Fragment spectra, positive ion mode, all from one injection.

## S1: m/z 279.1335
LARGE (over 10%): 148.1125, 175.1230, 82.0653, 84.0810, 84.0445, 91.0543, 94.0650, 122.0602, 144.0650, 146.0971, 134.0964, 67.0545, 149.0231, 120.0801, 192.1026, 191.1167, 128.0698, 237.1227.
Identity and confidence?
By mass alone: 148.1125 C10H14N+, 91.0543 C7H7+, 84.0810 C5H10N+, 84.0445 C4H6NO+, 82.0653 C5H8N+. RT 4.4 min.

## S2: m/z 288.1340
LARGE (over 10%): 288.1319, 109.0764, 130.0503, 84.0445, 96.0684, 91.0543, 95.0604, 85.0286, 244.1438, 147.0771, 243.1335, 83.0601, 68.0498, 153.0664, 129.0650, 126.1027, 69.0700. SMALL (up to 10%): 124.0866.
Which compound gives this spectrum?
By mass alone: 130.0503 C5H8NO3+, 109.0764 C6H9N2+, 95.0604 C5H7N2+, 91.0543 C7H7+, 84.0445 C4H6NO+. RT 4.3 min.

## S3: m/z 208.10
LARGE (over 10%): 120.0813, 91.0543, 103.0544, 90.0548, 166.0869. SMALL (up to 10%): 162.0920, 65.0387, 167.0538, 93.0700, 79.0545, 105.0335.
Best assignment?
By mass alone: 90.0548 C3H8NO2+. RT 4.3 min.

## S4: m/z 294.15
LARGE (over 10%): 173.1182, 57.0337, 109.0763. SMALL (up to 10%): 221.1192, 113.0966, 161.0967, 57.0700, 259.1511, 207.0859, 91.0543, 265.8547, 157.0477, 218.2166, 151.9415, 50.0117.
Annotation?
By mass alone: 113.0966 C7H13O+, 109.0763 C6H9N2+, 91.0543 C7H7+, 57.0700 C4H9+, 57.0337 C3H5O+. RT 4.0 min.

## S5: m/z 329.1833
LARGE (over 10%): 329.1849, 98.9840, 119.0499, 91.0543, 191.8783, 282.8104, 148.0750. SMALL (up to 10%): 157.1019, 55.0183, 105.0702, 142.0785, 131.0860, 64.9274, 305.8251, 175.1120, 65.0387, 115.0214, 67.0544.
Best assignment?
By mass alone: 131.0860 C10H11+, 105.0702 C8H9+, 91.0543 C7H7+, 65.0387 C5H5+, 55.0183 C3H3O+. RT 4.1 min.

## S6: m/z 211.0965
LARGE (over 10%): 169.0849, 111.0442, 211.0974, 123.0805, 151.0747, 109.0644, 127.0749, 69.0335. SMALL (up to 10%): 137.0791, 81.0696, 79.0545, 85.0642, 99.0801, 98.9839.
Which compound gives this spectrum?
By mass alone: 127.0749 C7H11O2+, 123.0805 C8H11O+, 111.0442 C6H7O2+, 109.0644 C7H9O+, 69.0335 C4H5O+. RT 4.0 min.

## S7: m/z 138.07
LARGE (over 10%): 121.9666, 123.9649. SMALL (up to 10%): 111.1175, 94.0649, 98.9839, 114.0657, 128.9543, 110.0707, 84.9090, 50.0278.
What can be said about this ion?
Unassigned. RT 2.5 min.

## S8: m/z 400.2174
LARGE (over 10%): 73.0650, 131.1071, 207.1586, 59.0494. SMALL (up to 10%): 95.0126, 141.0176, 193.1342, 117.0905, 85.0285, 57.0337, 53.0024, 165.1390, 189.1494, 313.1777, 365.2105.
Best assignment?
By mass alone: 131.1071 C7H15O2+, 95.0126 C5H3O2+, 85.0285 C4H5O2+, 73.0650 C4H9O+, 59.0494 C3H7O+. RT 4.3 min.

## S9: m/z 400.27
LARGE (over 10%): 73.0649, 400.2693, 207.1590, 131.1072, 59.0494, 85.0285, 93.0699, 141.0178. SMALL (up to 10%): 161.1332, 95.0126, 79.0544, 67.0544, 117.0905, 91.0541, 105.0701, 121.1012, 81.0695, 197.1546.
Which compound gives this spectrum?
By mass alone: 131.1072 C7H15O2+, 93.0699 C7H9+, 85.0285 C4H5O2+, 73.0649 C4H9O+, 59.0494 C3H7O+. RT 4.4 min.

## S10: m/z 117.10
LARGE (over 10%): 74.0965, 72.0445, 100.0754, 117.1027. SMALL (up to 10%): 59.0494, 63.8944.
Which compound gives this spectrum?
By mass alone: 100.0754 C5H10NO+. RT 0.3 min.

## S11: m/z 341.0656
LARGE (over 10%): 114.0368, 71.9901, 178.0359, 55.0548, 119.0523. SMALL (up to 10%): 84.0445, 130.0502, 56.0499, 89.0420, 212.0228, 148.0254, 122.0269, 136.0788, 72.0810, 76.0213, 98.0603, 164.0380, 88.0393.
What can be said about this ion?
By mass alone: 130.0502 C5H8NO3+, 84.0445 C4H6NO+, 56.0499 C3H6N+, 55.0548 C4H7+. RT 4.4 min.

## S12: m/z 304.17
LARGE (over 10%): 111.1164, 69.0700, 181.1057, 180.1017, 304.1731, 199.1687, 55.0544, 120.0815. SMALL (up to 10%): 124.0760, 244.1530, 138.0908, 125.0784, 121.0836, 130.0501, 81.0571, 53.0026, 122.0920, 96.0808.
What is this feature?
By mass alone: 138.0908 C8H12NO+, 124.0760 C7H10NO+, 111.1164 C8H15+, 69.0700 C5H9+, 55.0544 C4H7+. RT 4.1 min.

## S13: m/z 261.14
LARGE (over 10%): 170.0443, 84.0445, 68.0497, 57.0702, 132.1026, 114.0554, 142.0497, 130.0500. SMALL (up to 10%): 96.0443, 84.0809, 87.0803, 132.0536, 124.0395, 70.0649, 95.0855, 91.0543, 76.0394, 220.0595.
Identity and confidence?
By mass alone: 114.0554 C5H8NO2+, 84.0809 C5H10N+, 84.0445 C4H6NO+, 68.0497 C4H6N+, 57.0702 C4H9+. RT 4.2 min.

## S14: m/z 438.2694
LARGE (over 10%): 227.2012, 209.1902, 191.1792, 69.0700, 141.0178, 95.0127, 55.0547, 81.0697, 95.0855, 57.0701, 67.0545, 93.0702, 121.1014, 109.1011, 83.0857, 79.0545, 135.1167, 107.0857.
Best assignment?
By mass alone: 95.0855 C7H11+, 95.0127 C5H3O2+, 81.0697 C6H9+, 69.0700 C5H9+, 55.0547 C4H7+. RT 4.3 min.

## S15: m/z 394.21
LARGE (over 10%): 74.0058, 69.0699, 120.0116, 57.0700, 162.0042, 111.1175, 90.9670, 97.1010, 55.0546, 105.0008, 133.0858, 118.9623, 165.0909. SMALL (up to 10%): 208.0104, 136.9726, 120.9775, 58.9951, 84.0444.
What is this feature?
By mass alone: 133.0858 C6H13O3+, 97.1010 C7H13+, 69.0699 C5H9+, 57.0700 C4H9+, 55.0546 C4H7+. RT 3.7 min.

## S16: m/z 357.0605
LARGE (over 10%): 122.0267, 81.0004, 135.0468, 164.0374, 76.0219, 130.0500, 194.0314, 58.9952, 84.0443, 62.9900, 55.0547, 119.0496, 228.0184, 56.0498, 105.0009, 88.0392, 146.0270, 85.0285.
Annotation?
By mass alone: 130.0500 C5H8NO3+, 88.0392 C3H6NO2+, 84.0443 C4H6NO+, 56.0498 C3H6N+, 55.0547 C4H7+. RT 4.3 min.

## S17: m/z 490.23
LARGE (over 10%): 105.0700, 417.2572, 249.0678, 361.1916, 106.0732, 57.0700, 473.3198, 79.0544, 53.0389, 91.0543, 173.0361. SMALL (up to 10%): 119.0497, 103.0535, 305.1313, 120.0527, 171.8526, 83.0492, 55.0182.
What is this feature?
By mass alone: 105.0700 C8H9+, 91.0543 C7H7+, 79.0544 C6H7+, 57.0700 C4H9+, 53.0389 C4H5+. RT 3.5 min.

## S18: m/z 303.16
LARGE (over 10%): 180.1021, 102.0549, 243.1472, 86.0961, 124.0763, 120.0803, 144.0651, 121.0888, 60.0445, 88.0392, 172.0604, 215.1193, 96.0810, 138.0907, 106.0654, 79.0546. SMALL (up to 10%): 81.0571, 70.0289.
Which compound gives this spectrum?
By mass alone: 120.0803 C8H10N+, 102.0549 C4H8NO2+, 88.0392 C3H6NO2+, 86.0961 C5H12N+, 60.0445 C2H6NO+. RT 4.2 min.

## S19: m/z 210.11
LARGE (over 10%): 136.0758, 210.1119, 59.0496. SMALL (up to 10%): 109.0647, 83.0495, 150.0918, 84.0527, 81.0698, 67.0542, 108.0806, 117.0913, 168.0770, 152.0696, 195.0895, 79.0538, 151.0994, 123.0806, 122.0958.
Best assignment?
By mass alone: 136.0758 C8H10NO+, 83.0495 C5H7O+, 81.0698 C6H9+, 67.0542 C5H7+, 59.0496 C3H7O+. RT 3.9 min.

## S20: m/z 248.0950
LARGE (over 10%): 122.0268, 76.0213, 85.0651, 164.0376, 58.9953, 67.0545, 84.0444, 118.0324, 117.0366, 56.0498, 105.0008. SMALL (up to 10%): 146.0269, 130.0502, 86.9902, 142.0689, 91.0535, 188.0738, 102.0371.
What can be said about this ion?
By mass alone: 130.0502 C5H8NO3+, 85.0651 C5H9O+, 84.0444 C4H6NO+, 67.0545 C5H7+, 56.0498 C3H6N+. RT 4.3 min.

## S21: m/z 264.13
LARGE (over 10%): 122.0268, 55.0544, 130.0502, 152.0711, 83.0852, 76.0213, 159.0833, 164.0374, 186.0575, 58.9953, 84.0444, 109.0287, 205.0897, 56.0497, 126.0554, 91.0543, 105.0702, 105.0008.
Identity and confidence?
By mass alone: 91.0543 C7H7+, 84.0444 C4H6NO+, 83.0852 C6H11+, 56.0497 C3H6N+, 55.0544 C4H7+. RT 4.2 min.

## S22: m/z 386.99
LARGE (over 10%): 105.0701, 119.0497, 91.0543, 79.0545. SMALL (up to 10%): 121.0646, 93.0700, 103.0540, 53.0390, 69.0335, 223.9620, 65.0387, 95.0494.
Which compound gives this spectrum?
By mass alone: 121.0646 C8H9O+, 105.0701 C8H9+, 93.0700 C7H9+, 91.0543 C7H7+, 79.0545 C6H7+. RT 3.9 min.

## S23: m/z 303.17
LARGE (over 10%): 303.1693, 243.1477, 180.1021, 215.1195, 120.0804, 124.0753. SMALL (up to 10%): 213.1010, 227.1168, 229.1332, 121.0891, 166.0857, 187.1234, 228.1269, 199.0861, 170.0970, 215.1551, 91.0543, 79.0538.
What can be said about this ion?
By mass alone: 170.0970 C12H12N+, 124.0753 C7H10NO+, 120.0804 C8H10N+, 91.0543 C7H7+, 79.0538 C6H7+. RT 4.0 min.

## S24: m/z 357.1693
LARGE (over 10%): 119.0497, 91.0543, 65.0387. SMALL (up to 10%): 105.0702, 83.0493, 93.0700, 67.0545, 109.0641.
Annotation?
By mass alone: 91.0543 C7H7+, 65.0387 C5H5+. RT 3.8 min.

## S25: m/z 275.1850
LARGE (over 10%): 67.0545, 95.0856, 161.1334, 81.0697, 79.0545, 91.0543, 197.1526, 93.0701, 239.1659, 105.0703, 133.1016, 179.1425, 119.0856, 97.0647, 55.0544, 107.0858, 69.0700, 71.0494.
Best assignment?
By mass alone: 95.0856 C7H11+, 93.0701 C7H9+, 81.0697 C6H9+, 79.0545 C6H7+, 67.0545 C5H7+. RT 4.3 min.

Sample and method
Species: Homo sapiens
MS platform: Q Exactive
Method: pHILIC, Q Exactive, positive mode MS/MS
Clinical group: resistant hypertension patients
Material: urine
Smoking: NonSmoker
Extract: chloroform/methanol/water (1:3:1)
Study: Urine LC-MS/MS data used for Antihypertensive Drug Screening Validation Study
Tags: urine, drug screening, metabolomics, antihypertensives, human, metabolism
